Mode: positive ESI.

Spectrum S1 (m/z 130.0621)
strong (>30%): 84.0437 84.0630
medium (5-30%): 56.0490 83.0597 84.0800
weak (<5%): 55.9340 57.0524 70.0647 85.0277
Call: Low-mass fragments fit 84.0437 C4H6NO+, 83.0597 C4H7N2+, 56.0490 C3H6N+. Often a marker: 84.0437 (glutamate or glutamine fragment); isomers are possible. It comes off at 68 s.

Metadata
Species: Homo sapiens
Instrument: Orbitrap Fusion Lumos
This injection: method: C18 HSS T3, positive mode; group: suite 2 material B; material: plasma (NIST RM 8231 suite); extract: cold ethanol protein precipitation
Dataset: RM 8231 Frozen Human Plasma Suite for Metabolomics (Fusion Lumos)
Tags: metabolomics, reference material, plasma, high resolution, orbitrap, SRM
